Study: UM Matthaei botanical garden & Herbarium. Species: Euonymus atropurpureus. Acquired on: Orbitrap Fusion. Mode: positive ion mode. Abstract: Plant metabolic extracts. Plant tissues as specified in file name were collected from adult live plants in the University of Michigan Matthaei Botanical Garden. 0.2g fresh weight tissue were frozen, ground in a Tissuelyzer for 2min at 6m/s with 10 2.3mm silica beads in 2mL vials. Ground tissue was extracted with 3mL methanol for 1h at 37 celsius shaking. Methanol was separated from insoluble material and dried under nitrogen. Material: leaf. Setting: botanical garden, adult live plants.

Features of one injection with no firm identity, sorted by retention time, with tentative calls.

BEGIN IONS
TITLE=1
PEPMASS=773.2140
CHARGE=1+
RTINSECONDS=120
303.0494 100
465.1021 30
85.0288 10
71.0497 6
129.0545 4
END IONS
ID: Likely formula C33H40O21 ([M+H]+, ion C33H41O21+). Likely class: Flavonoids.
Candidates for C33H40O21 [M+H]+, with the chance of each: CC1OC(OC2C(Oc3c(-c4ccc(O)c(O)c4)oc4cc(OC5OC(CO)C(O)C(O)C5O)cc(O)c4c3=O)OC(CO)C(O)C2O)C(O)C(O)C1O, p=0.08 | CC1OC(OCC2OC(Oc3c(-c4ccc(O)cc4)oc4cc(O)c(OC5OC(CO)C(O)C(O)C5O)c(O)c4c3=O)C(O)C(O)C2O)C(O)C(O)C1O, p=0.04 | CC1OC(OCC2OC(Oc3cc(O)c4c(=O)c(OC5OC(CO)C(O)C(O)C5O)c(-c5ccc(O)c(O)c5)oc4c3)C(O)C(O)C2O)C(O)C(O)C1O, p=0.03 | none of these, p=0.85
Peaks: 71.0497 C4H7O+ | 85.0288 C4H5O2+ | 303.0494 C15H11O7+ | 465.1021 C21H21O12+

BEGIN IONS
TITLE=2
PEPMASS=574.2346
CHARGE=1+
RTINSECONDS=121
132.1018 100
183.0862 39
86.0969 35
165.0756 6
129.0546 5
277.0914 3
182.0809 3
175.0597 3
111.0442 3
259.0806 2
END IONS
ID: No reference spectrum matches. Formula candidates: C22H40NO16+, score 0.90. If C22H40NO16+: peaks explained: 183.0862 C6H15O6+, 165.0756 C6H13O5+, 129.0546 C6H9O3+.

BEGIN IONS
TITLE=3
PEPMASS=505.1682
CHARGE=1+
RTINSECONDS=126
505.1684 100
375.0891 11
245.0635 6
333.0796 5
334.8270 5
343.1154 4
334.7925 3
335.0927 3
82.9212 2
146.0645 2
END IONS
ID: Best ion formula, uncertain: C23H30NaO11+.
Peaks: 245.0635 C8H14NaO7+ | 333.0796 C11H18NaO10+ | 335.0927 C20H15O5+ | 343.1154 C17H20NaO6+ | 375.0891 C13H20NaO11+ | 505.1684 precursor

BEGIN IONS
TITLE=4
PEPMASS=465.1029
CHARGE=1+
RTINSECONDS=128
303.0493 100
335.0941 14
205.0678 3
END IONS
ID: The ion is C21H21O12+. Likely class: Flavonoids. This scan alone may not settle the call.
Peaks: 303.0493 C15H11O7+

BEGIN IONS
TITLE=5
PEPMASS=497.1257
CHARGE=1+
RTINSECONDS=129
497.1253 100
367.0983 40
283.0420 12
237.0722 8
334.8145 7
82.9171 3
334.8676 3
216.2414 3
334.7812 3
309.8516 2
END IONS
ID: Best ion formula, uncertain: C20H26NaO13+. This ion alone may not settle the call.

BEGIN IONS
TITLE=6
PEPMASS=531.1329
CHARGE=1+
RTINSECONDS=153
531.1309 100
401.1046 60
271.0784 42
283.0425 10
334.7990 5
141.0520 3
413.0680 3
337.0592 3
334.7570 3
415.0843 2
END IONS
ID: Best ion formula, uncertain: C20H28NaO15+.
Peaks: 141.0520 C5H10NaO3+ | 271.0784 C10H16NaO7+ | 283.0425 C10H12NaO8+ | 401.1046 C15H22NaO11+ | 413.0680 C15H18NaO12+ | 531.1309 precursor

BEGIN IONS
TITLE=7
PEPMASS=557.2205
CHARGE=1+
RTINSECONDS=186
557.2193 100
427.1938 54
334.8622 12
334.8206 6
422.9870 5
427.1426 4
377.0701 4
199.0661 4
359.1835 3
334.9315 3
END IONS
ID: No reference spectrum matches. Formula candidates: C24H38NaO13+, score 0.14.

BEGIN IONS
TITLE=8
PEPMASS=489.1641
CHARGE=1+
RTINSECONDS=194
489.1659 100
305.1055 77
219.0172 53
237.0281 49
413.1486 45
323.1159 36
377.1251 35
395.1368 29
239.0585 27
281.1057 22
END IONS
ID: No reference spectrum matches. Formula candidates: C19H29N4O9S+, score 0.10.

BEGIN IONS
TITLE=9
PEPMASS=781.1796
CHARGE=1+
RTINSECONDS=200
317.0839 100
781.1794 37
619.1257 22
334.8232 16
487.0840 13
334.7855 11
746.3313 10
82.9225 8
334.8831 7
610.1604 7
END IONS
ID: Likely formula C32H38O21 ([M+Na]+, ion C32H38NaO21+). This scan alone may not settle the call.
Candidates for C32H38O21 [M+Na]+, with the chance of each: Peltatoside 7-O-beta-glucopyranoside, O=c1c(OC2OC(COC3OCC(O)C(O)C3O)C(O)C(O)C2O)c(-c2ccc(O)c(O)c2)oc2cc(OC3OC(CO)C(O)C(O)C3O)cc(O)c12, p=0.30 | O=c1c(OC2OC(CO)C(O)C(O)C2OC2OCC(O)C(O)C2O)c(-c2ccc(O)c(OC3OC(CO)C(O)C(O)C3O)c2)oc2cc(O)cc(O)c12, p=0.06 | O=c1c(OC2OC(CO)C(O)C(O)C2OC2OCC(O)(CO)C2O)c(-c2ccc(O)c(O)c2)oc2cc(OC3OC(CO)C(O)C(O)C3O)cc(O)c12, p=0.05 | O=c1c(OC2OC(CO)C(O)C(O)C2OC2OCC(O)C(O)C2O)c(-c2ccc(O)c(O)c2)oc2cc(OC3OC(CO)C(O)C(O)C3O)cc(O)c12, p=0.05 | none of these, p=0.54
Peaks: 317.0839 C11H18NaO9+ | 487.0840 C21H20NaO12+ | 619.1257 C26H28NaO16+ | 781.1794 precursor

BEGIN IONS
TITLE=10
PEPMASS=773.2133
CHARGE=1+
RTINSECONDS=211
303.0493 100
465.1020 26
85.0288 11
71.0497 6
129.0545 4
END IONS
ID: Likely formula C33H40O21 ([M+H]+, ion C33H41O21+). Likely class: Flavonoids.
Candidates for C33H40O21 [M+H]+, with the chance of each: CC1OC(OC2C(Oc3c(-c4ccc(O)c(O)c4)oc4cc(OC5OC(CO)C(O)C(O)C5O)cc(O)c4c3=O)OC(CO)C(O)C2O)C(O)C(O)C1O, p=0.08 | CC1OC(OCC2OC(Oc3c(-c4ccc(O)cc4)oc4cc(O)c(OC5OC(CO)C(O)C(O)C5O)c(O)c4c3=O)C(O)C(O)C2O)C(O)C(O)C1O, p=0.04 | CC1OC(OCC2OC(Oc3cc(O)c4c(=O)c(OC5OC(CO)C(O)C(O)C5O)c(-c5ccc(O)c(O)c5)oc4c3)C(O)C(O)C2O)C(O)C(O)C1O, p=0.03 | none of these, p=0.85
Peaks: 71.0497 C4H7O+ | 85.0288 C4H5O2+ | 129.0545 C6H9O3+ | 303.0493 C15H11O7+ | 465.1020 C21H21O12+

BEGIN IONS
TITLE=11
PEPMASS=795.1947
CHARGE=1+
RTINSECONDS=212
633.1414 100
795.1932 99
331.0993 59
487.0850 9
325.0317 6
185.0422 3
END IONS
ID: Likely formula C33H40O21 ([M+Na]+, ion C33H40NaO21+). Likely class: Flavonoids.
Candidates for C33H40O21 [M+Na]+, with the chance of each: quercetin 3-rutinoside-7-galactoside, CC1OC(OCC2OC(Oc3c(-c4ccc(O)c(O)c4)oc4cc(OC5OC(CO)C(O)C(O)C5O)cc(O)c4c3=O)C(O)C(O)C2O)C(O)C(O)C1O, p=0.15 | CC1OC(Oc2cc(O)c3c(=O)c(OC4OC(CO)C(O)C(O)C4O)c(-c4ccc(O)c(O)c4)oc3c2)C(O)C(O)C1OC1OC(CO)C(O)C(O)C1O, p=0.06 | none of these, p=0.79
Peaks: 325.0317 C15H10NaO7+ | 331.0993 C12H20NaO9+ | 487.0850 C21H20NaO12+ | 633.1414 C27H30NaO16+ | 795.1932 precursor

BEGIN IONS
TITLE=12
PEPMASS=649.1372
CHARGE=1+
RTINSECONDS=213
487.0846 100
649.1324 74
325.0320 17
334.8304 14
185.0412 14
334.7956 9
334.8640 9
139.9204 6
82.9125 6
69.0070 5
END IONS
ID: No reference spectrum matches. No formula scored well. Precursor loses C6H10O5 to 487.0846, C12H20O10 to 325.0320.

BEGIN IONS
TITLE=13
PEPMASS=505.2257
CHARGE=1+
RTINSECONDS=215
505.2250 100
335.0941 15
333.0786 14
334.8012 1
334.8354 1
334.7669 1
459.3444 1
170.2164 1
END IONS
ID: Best ion formula, uncertain: C21H38NaO12+.
Candidates for C21H38O12 [M+Na]+, with the chance of each: CC(C)(O)C1CCC(C)(OC2OC(COC3OCC(O)C(O)C3O)C(O)C(O)C2O)C(O)C1, p=0.09 | C=CC(C)(CCC(O)C(C)(C)O)OC1OC(COC2OC(CO)C(O)C2O)C(O)C(O)C1O (in silico), p=0.04 | none of these, p=0.87
Peaks: 333.0786 C11H18NaO10+ | 335.0941 C11H20NaO10+ | 505.2250 precursor

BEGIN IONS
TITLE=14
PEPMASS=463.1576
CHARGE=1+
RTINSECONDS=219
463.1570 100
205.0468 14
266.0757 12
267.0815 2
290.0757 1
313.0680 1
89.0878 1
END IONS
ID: [M+Na]+ of C21H28O10; best candidate, uncertain: COc1cc(C(O)C(CO)Oc2c(OC)cc(C(O)C(O)CO)cc2OC)ccc1O.
Candidates for C21H28O10 [M+Na]+, with the chance of each: COc1cc(C(O)C(CO)Oc2c(OC)cc(C(O)C(O)CO)cc2OC)ccc1O, p=0.60 | none of these, p=0.40
Peaks: 205.0468 C9H10NaO4+ | 266.0757 C11H15NaO6+• | 313.0680 C15H14NaO6+ | 463.1570 precursor

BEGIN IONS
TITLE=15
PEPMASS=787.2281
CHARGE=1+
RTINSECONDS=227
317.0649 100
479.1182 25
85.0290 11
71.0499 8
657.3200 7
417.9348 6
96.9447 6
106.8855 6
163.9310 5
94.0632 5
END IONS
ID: [M+H]+ of C34H42O21; a weak lead is COc1cc(-c2oc3cc(OC4OC(COC5OC(C)C(O)C(O)C5O)C(O)C(O)C4O)cc(O)c3c(=O)c2OC2OC(CO)C(O)C(O)C2O)ccc1O or something close to it. Likely class: Flavonoids.
Candidates for C34H42O21 [M+H]+, with the chance of each: COc1cc(-c2oc3cc(OC4OC(CO)C(O)C(O)C4O)cc(O)c3c(=O)c2OC2OC(COC3OC(C)C(O)C(O)C3O)C(O)C(O)C2O)ccc1O, p=0.12 | COc1cc(-c2oc3cc(OC4OC(CO)C(O)C(O)C4O)cc(O)c3c(=O)c2OC2OC(CO)C(O)C(O)C2OC2OC(C)C(O)C(O)C2O)ccc1O, p=0.06 | COc1cc(-c2oc3cc(OC4OC(COC5OC(C)C(O)C(O)C5O)C(O)C(O)C4O)cc(O)c3c(=O)c2OC2OC(CO)C(O)C(O)C2O)ccc1O, p=0.05 | COc1ccc(-c2oc3cc(OC4OC(CO)C(O)C(O)C4O)cc(O)c3c(=O)c2OC2OC(COC3OC(C)C(O)C(O)C3O)C(O)C(O)C2O)cc1O, p=0.05 | none of these, p=0.72
Peaks: 71.0499 C4H7O+ | 85.0290 C4H5O2+ | 317.0649 C16H13O7+ | 479.1182 C22H23O12+

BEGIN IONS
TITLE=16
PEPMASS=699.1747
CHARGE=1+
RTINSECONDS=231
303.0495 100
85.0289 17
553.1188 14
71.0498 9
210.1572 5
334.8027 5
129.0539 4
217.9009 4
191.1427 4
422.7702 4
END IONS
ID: Best ion formula, uncertain: C30H35O19+.
Peaks: 71.0498 C4H7O+ | 85.0289 C4H5O2+ | 129.0539 C6H9O3+ | 303.0495 C15H11O7+ | 553.1188 C24H25O15+

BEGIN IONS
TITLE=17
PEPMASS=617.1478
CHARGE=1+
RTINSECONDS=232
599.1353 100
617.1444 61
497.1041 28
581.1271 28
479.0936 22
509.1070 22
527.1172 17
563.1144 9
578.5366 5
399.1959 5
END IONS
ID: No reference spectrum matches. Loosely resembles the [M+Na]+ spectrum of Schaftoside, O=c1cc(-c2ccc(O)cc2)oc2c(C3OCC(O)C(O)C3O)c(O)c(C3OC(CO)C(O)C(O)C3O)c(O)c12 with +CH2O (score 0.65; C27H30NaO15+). Formula candidates: C22H34O18P+, score 0.76; C24H29N2O17+, score 0.23. The first would be C22H33O18P as [M+H]+. If C22H34O18P+: fragments: 599.1353 C22H32O17P+, 581.1271 C22H30O16P+, 563.1144 C22H28O15P+, 527.1172 C19H28O15P+, 509.1070 C19H26O14P+, 497.1041 C18H26O14P+, 479.0936 C18H24O13P+. Precursor loses 2 H2O to 581.1271.

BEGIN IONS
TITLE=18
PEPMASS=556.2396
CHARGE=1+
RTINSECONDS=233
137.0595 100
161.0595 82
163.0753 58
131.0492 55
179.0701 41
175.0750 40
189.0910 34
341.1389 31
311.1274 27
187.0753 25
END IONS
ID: [M+NH4]+ of C26H34O12; a weak lead is COc1cc(C(OC2OC(CO)C(O)C(O)C2O)C(CO)Oc2ccc(C=CCO)cc2OC)ccc1O or something close to it.
Candidates for C26H34O12 [M+NH4]+, with the chance of each: Citrusin A, COc1cc(C=CCO)ccc1OC(CO)C(O)c1ccc(OC2OC(CO)C(O)C(O)C2O)c(OC)c1, p=0.30 | COc1ccc(C(OC2OC(CO)C(O)C(O)C2O)C(CO)Oc2ccc(C=CCO)cc2OC)cc1O, p=0.13 | COc1cc(C(OC2OC(CO)C(O)C(O)C2O)C(CO)Oc2ccc(C=CCO)cc2OC)ccc1O, p=0.11 | COc1cc(C(O)C(CO)Oc2ccc(C=CCOC3OC(CO)C(O)C(O)C3O)cc2OC)ccc1O, p=0.07 | COc1cc(C(O)C(COC2OC(CO)C(O)C(O)C2O)Oc2ccc(C=CCO)cc2OC)ccc1O, p=0.07 | none of these, p=0.32
Peaks: 131.0492 C9H7O+ | 137.0595 C8H9O2+ | 161.0595 C10H9O2+ | 163.0753 C10H11O2+ | 175.0750 C11H11O2+ | 179.0701 C10H11O3+ | 187.0753 C12H11O2+ | 189.0910 C12H13O2+

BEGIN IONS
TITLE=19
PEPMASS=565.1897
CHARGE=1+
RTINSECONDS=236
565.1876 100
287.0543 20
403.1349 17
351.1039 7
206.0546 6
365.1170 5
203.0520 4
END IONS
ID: Best ion formula, uncertain: C25H34NaO13+.
Peaks: 203.0520 C6H12NaO6+ | 206.0546 C9H11NaO4+• | 351.1039 C15H20NaO8+ | 403.1349 C19H24NaO8+ | 565.1876 precursor

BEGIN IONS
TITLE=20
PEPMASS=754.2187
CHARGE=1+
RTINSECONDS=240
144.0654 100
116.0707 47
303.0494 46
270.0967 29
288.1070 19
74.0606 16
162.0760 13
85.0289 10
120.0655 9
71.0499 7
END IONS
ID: Best ion formula, uncertain: C33H40NO19+.
Peaks: 71.0499 C4H7O+ | 85.0289 C4H5O2+ | 162.0760 C6H12NO4+ | 270.0967 C12H16NO6+ | 288.1070 C12H18NO7+ | 303.0494 C15H11O7+

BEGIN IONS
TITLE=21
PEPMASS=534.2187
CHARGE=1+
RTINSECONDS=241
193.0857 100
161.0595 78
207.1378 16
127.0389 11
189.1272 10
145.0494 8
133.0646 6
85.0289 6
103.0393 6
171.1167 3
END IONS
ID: [M+NH4]+ of C23H32O13; a weak lead is COc1cc(C=CCOC(=O)CC(C)(O)CC(=O)O)cc(OC)c1OC1OC(CO)C(O)C(O)C1O or something close to it.
Candidates for C23H32O13 [M+NH4]+, with the chance of each: COc1cc(C=CCOC(=O)CC(C)(O)CC(=O)O)cc(OC)c1OC1OC(CO)C(O)C(O)C1O, p=0.15 | COc1cc(C=CCO)cc(OC)c1OC1OC(COC(=O)CC(C)(O)CC(=O)O)C(O)C(O)C1O, p=0.06 | none of these, p=0.79
Peaks: 85.0289 C4H5O2+ | 103.0393 C4H7O3+ | 127.0389 C6H7O3+ | 133.0646 C9H9O+ | 145.0494 C6H9O4+ | 161.0595 C10H9O2+ | 189.1272 C13H17O+ | 193.0857 C11H13O3+ | 207.1378 C13H19O2+

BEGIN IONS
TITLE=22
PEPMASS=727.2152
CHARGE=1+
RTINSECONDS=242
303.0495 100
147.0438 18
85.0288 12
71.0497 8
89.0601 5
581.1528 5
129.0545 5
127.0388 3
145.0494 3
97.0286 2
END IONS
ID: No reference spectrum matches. No formula scored well. Low-mass fragments fit 89.0601 C4H9O2+, 85.0288 C4H5O2+, 71.0497 C4H7O+.

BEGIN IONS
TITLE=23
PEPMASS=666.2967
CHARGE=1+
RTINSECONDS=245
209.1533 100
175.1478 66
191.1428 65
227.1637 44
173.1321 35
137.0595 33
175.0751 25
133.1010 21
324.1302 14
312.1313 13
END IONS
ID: Best ion formula, uncertain: C29H48NO16+.
Peaks: 133.1010 C10H13+ | 137.0595 C8H9O2+ | 173.1321 C13H17+ | 175.0751 C11H11O2+ | 175.1478 C13H19+ | 191.1428 C13H19O+ | 209.1533 C13H21O2+ | 227.1637 C13H23O3+ | 324.1302 C12H22NO9+

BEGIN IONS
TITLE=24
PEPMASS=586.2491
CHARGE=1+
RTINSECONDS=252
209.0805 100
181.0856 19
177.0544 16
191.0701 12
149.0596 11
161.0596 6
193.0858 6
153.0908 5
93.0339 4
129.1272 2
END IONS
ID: [M+NH4]+ of C27H36O13; a weak lead is Citrusin B, COc1cc(C(O)C(CO)Oc2c(OC)cc(C=CCO)cc2OC)ccc1OC1OC(CO)C(O)C(O)C1O or something close to it.
Candidates for C27H36O13 [M+NH4]+, with the chance of each: Citrusin B, COc1cc(C(O)C(CO)Oc2c(OC)cc(C=CCO)cc2OC)ccc1OC1OC(CO)C(O)C(O)C1O, p=0.30 | Guaiacylglycerol beta-sinapyl ether 7-O-glucoside, COc1cc(C(OC2OC(CO)C(O)C(O)C2O)C(CO)Oc2c(OC)cc(C=CCO)cc2OC)ccc1O, p=0.11 | COc1cc(C(O)C(CO)Oc2c(OC)cc(C=CCOC3OC(CO)C(O)C(O)C3O)cc2OC)ccc1O, p=0.03 | none of these, p=0.56
Peaks: 93.0339 C6H5O+ | 149.0596 C9H9O2+ | 153.0908 C9H13O2+ | 161.0596 C10H9O2+ | 177.0544 C10H9O3+ | 181.0856 C10H13O3+ | 191.0701 C11H11O3+ | 193.0858 C11H13O3+ | 209.0805 C11H13O4+

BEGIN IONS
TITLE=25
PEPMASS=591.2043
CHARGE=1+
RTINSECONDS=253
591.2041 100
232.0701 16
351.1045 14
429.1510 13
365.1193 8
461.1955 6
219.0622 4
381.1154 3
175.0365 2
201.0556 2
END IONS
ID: [M+Na]+ of C27H36O13; a weak lead is Citrusin B, COc1cc(C(O)C(CO)Oc2c(OC)cc(C=CCO)cc2OC)ccc1OC1OC(CO)C(O)C(O)C1O or something close to it. Likely class: Lignan glycosides.
Candidates for C27H36O13 [M+Na]+, with the chance of each: Citrusin B, COc1cc(C(O)C(CO)Oc2c(OC)cc(C=CCO)cc2OC)ccc1OC1OC(CO)C(O)C(O)C1O, p=0.58 | none of these, p=0.42
Peaks: 175.0365 C8H8NaO3+ | 201.0556 C12H9O3+ | 219.0622 C10H12NaO4+ | 232.0701 C11H13NaO4+• | 351.1045 C15H20NaO8+ | 365.1193 C16H22NaO8+ | 381.1154 C16H22NaO9+ | 429.1510 C21H26NaO8+ | 591.2041 precursor

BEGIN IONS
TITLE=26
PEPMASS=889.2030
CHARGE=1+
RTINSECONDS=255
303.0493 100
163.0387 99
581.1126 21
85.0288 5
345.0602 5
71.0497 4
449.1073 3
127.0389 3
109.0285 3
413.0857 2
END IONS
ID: [M+H]+ of C40H40O23; a weak lead is CC1OC(Oc2c(-c3ccc(O)c(O)c3)oc3cc(OC4OC(COC(=O)C(CC(=O)O)OC(=O)C=Cc5ccc(O)c(O)c5)C(O)C(O)C4O)cc(O)c3c2=O)C(O)C(O)C1O or something close to it.
Peaks: 71.0497 C4H7O+ | 85.0288 C4H5O2+ | 163.0387 C9H7O3+ | 303.0493 C15H11O7+ | 345.0602 C17H13O8+ | 581.1126 C25H25O16+

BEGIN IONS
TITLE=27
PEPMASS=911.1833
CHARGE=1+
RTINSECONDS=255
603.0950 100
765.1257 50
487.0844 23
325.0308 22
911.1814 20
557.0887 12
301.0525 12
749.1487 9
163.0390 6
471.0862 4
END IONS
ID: [M+Na]+ of C40H40O23; a weak lead is CC1OC(Oc2c(-c3ccc(O)c(O)c3)oc3cc(OC4OC(COC(=O)C(CC(=O)O)OC(=O)C=Cc5ccc(O)c(O)c5)C(O)C(O)C4O)cc(O)c3c2=O)C(O)C(O)C1O or something close to it. Likely class: Flavonoids.
Candidates for C40H40O23 [M+Na]+, with the chance of each: CC1OC(Oc2c(-c3ccc(O)c(O)c3)oc3cc(OC4OC(COC(=O)C(CC(=O)O)OC(=O)C=Cc5ccc(O)c(O)c5)C(O)C(O)C4O)cc(O)c3c2=O)C(O)C(O)C1O, p=0.17 | none of these, p=0.83
Peaks: 163.0390 C9H7O3+ | 301.0525 C10H14NaO9+ | 325.0308 C15H10NaO7+ | 487.0844 C21H20NaO12+ | 557.0887 C24H22NaO14+ | 603.0950 C25H24NaO16+ | 765.1257 C34H30NaO19+ | 911.1814 precursor

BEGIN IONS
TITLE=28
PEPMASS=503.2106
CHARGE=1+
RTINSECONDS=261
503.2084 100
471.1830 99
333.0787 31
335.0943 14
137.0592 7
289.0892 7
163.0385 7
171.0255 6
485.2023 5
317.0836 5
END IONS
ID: Likely formula C21H36O12 ([M+Na]+, ion C21H36NaO12+). This scan alone may not settle the call.
Peaks: 137.0592 C8H9O2+ | 163.0385 C9H7O3+ | 289.0892 C10H18NaO8+ | 317.0836 C11H18NaO9+ | 333.0787 C11H18NaO10+ | 335.0943 C11H20NaO10+ | 471.1830 C20H32NaO11+ | 485.2023 C21H34NaO11+ | 503.2084 precursor

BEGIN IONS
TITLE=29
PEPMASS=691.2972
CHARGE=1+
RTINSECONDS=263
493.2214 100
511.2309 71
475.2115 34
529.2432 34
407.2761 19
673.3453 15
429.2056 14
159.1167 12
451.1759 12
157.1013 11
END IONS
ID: Best ion formula, uncertain: C35H47O14+.
Peaks: 157.1013 C12H13+ | 159.1167 C12H15+ | 451.1759 C26H27O7+ | 493.2214 C29H33O7+ | 511.2309 C29H35O8+ | 529.2432 C29H37O9+

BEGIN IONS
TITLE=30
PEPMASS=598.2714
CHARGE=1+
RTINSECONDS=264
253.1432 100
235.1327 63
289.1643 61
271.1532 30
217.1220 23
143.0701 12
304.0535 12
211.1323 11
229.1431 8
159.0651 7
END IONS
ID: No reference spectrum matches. Formula candidates: C25H44NO15+, score 0.82. The first would be C25H40O15 as [M+NH4]+. If C25H44NO15+: peaks explained: 289.1643 C14H25O6+, 271.1532 C14H23O5+, 253.1432 C14H21O4+, 235.1327 C14H19O3+, 229.1431 C12H21O4+, 217.1220 C14H17O2+, 211.1323 C12H19O3+, 159.0651 C7H11O4+, 143.0701 C7H11O3+.

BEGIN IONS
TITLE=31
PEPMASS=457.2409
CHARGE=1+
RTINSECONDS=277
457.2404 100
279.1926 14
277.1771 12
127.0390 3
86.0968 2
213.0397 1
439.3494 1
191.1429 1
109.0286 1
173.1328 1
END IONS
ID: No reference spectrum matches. No formula scored well. Precursor loses C6H12O6 to 277.1771. Low-mass fragments fit 173.1328 C13H17+, 109.0286 C6H5O2+, 86.0968 C5H12N+.

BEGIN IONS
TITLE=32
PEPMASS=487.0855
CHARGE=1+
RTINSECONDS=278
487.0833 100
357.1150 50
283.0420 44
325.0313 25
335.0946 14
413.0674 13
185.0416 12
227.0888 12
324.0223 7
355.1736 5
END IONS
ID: The ion is C21H20NaO12+.

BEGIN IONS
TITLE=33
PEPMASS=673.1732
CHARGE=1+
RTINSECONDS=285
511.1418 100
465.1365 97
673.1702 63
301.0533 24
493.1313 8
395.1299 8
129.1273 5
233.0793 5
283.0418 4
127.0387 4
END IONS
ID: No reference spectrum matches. Formula candidates: C30H34NaO16+, score 0.71. The first would be C30H34O16 as [M+Na]+. If C30H34NaO16+: assigned ions: 511.1418 C21H28NaO13+, 493.1313 C21H26NaO12+, 465.1365 C20H26NaO11+, 395.1299 C17H24NaO9+, 301.0533 C10H14NaO9+, 283.0418 C10H12NaO8+, 233.0793 C11H14NaO4+, 129.1273 C8H17O+.

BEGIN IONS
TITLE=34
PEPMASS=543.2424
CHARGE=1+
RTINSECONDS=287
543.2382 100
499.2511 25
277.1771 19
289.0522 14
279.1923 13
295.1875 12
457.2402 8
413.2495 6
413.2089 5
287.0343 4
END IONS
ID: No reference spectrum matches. Formula candidates: C24H40NaO12+, score 0.08. Precursor loses CO2 to 499.2511.
